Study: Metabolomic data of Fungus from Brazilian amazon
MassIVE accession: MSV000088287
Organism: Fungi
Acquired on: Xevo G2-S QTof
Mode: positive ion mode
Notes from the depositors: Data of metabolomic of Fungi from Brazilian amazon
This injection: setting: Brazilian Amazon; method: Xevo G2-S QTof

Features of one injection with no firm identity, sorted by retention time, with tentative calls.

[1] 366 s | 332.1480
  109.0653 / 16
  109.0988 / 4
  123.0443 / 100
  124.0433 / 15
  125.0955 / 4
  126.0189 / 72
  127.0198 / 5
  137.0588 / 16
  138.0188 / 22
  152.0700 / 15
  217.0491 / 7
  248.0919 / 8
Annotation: Assigned ions: 126.0189 C5H4NO3+, 123.0443 C7H7O2+. Best ion formula, uncertain: C18H22NO5+. Confidence 0.56.

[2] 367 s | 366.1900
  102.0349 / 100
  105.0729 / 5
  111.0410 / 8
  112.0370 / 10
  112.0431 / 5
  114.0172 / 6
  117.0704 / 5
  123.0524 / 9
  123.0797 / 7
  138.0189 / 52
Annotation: Ion formula C19H28NO6+; adduct and structure open. A better scan would help confirm this.

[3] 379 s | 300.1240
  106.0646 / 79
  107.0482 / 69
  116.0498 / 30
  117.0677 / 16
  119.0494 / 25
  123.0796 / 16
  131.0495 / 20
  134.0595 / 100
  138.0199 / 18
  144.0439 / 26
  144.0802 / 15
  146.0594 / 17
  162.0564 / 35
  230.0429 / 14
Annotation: Main product ions: 134.0595 C8H8NO+, 106.0646 C7H8N+. Ion C17H18NO4+, likely [M+H]+ of C17H17NO4; structure open. Confidence 0.73.

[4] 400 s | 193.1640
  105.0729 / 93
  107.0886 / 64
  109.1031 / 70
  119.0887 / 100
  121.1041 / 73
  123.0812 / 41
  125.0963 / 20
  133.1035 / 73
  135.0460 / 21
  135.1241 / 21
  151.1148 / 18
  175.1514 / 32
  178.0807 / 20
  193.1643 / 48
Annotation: Best ion formula, uncertain: C10H25OS+. This ion alone may not settle the call.

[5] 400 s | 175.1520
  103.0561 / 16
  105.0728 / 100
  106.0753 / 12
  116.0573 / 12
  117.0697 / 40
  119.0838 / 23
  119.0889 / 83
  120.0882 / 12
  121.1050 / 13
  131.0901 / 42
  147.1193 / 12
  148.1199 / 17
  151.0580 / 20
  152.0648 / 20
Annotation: Precursor loses C4H8 to 119.0889. Fragments: 147.1193 C8H19S+, 119.0889 C6H15S+, 105.0728 C5H13S+. Best ion formula, uncertain: C10H23S+.

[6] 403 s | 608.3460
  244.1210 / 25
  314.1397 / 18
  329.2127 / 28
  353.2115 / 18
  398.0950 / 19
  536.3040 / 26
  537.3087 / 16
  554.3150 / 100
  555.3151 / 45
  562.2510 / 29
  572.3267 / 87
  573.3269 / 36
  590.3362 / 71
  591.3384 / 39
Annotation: Precursor loses H2O to 590.3362, 3 H2O to 554.3150. Fragment formulas: 555.3151 C29H47O10+, 314.1397 C18H20NO4+. Best ion formula, uncertain: C32H50NO10+.

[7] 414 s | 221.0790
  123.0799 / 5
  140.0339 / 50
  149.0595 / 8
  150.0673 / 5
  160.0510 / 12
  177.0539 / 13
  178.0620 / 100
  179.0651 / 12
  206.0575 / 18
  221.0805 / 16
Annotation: Fragments: 177.0539 C10H9O3+, 149.0595 C9H9O2+. Ion C12H13O4+, likely [M+H]+ of C12H12O4; structure open. Class: Benzopyrans. Confidence 0.80.

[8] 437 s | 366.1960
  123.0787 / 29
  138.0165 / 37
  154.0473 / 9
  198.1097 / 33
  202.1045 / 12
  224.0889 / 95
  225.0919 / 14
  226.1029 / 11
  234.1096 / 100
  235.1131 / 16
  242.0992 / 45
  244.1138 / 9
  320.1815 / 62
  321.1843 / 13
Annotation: Reads as calcium adduct ion (CaC15H36NO4S+). Confidence 0.51.

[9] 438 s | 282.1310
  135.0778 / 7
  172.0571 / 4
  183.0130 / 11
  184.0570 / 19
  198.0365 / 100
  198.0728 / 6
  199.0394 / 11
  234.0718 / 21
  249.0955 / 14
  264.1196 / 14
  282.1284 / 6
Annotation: Precursor loses H2O to 264.1196. Ion formula C14H20NO5+; adduct and structure open. A better scan would help confirm this. Much of the strong signal is not assigned to this ion.

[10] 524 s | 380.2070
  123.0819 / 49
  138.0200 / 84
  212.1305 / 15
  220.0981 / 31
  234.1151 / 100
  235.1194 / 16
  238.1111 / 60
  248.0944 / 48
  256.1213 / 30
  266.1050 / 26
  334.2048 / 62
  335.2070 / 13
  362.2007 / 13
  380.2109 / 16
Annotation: Ion formula C20H30NO6+; adduct and structure open. Much of the strong signal is not assigned to this ion.
